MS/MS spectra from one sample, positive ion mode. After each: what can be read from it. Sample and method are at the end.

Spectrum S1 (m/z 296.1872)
121.028  3
149.023  100 C8H5O3+
205.086  18
279.159  20 C16H23O4+
-> Likely Dibutyl phthalate, CCCCOC(=O)c1ccccc1C(=O)OCCCC or a close isomer (C16H22O4, [M+NH4]+). Class: Benzene and substituted derivatives. tR 0.4 min.
Possible structures for C16H22O4 [M+NH4]+ (probability): Dibutyl phthalate, CCCCOC(=O)c1ccccc1C(=O)OCCCC, p=0.45; Diisobutyl phthalate, CC(C)COC(=O)c1ccccc1C(=O)OCC(C)C, p=0.03; other, p=0.52

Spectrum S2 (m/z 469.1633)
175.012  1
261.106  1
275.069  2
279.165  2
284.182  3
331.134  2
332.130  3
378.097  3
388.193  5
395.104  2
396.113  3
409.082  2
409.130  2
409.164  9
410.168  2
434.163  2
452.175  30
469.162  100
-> The ion is C24H30KO7+. This ion alone may not settle the call. tR 0.5 min.

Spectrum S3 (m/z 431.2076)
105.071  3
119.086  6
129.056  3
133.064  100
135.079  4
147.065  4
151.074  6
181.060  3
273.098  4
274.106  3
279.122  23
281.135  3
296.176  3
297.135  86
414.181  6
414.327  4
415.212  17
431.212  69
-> Ranked ion formulas (unconfirmed): C25H27N4O3+, score 0.74. Top candidate: [M+H]+ of C25H26N4O3. If C25H27N4O3+: main product ions: 414.181 C25H24N3O3+, 297.135 C16H17N4O2+, 279.122 C16H15N4O+, 273.098 C13H13N4O3+, 151.074 C9H11O2+, 133.064 C9H9O+, 119.086 C9H11+. tR 0.5 min.

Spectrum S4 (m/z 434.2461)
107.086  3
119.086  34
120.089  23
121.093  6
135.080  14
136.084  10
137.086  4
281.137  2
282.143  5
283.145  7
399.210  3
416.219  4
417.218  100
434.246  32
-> Ranked ion formulas (unconfirmed): C23H36N3O3S+, score 0.37. Losses from the precursor: NH3 to 417.218. By mass alone: 119.086 C9H11+. tR 0.5 min.

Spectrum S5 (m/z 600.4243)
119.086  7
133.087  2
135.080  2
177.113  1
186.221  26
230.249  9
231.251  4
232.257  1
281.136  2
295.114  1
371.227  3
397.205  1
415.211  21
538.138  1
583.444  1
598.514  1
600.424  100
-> Ranked ion formulas (unconfirmed): C29H63NO9P+, score 0.31; C36H58NO6+, score 0.15. By mass alone: 119.086 C9H11+. tR 0.8 min.

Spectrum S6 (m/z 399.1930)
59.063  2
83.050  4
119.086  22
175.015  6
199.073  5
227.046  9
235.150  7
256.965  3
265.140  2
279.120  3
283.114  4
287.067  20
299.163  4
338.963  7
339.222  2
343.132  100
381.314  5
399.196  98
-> Losses from the precursor: C4H8 to 343.132. By mass alone: 119.086 C9H11+. tR 0.9 min.

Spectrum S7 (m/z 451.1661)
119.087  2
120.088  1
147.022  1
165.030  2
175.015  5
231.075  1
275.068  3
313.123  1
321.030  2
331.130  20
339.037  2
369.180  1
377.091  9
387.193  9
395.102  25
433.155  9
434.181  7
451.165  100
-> Losses from the precursor: H2O to 433.155, C4H8 to 395.102. tR 0.9 min.

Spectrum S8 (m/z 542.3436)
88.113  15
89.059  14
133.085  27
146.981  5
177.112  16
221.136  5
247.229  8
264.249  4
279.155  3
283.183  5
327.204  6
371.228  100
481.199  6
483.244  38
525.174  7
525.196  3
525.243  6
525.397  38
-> By mass alone: 89.059 C4H9O2+, 88.113 C5H14N+. tR 1.3 min.

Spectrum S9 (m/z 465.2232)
59.060  1
161.038  2
208.036  1
215.059  1
238.212  1
301.151  1
315.162  2 C19H23O4+
331.173  1
336.180  1
384.301  1
387.185  2
392.110  4
405.164  31 C23H26NaO5+
405.333  1
447.382  1
448.173  20
465.224  100 precursor
-> C26H34NaO6+; most likely C26H34O6 as [M+Na]+. No structure assigned. This ion alone may not settle the call. tR 1.3 min.

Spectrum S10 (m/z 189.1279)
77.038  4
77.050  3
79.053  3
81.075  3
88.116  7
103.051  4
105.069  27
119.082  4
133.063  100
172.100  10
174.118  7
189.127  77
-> Tentative composition C13H17O+. This spectrum alone may not be enough to confirm it. tR 1.5 min.

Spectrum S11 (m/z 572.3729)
125.000  1
184.073  37 C5H15NO4P+
301.135  1
425.331  1
452.167  1
554.365  3 C30H53NO6P+
555.305  1
555.401  1
572.371  100 precursor
-> Tentative composition C30H55NO7P+. tR 1.6 min.

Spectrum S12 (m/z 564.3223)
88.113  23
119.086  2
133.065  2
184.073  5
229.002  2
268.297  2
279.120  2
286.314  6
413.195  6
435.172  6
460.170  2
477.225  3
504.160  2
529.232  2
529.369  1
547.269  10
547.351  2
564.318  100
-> By mass alone: 119.086 C9H11+, 88.113 C5H14N+. tR 1.8 min.

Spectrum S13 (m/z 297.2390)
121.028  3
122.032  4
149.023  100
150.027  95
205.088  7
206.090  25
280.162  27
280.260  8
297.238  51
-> The ion is C16H34NaO3+. This ion alone may not settle the call. tR 1.9 min.

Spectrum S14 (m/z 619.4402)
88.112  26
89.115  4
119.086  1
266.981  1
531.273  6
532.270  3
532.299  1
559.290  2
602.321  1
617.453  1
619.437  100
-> Tentative composition C31H64NaO10+. This ion alone may not settle the call. tR 2.0 min.

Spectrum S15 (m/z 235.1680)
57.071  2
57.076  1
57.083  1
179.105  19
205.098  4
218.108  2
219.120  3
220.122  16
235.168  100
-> Likely 3,5-Ditert-butyl-4-hydroxybenzaldehyde, CC(C)(C)c1cc(C=O)cc(C(C)(C)C)c1O (C15H22O2, [M+H]+). tR 2.4 min.

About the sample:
Sample: run type: pooled QC; method: QTOF positive mode
Dataset: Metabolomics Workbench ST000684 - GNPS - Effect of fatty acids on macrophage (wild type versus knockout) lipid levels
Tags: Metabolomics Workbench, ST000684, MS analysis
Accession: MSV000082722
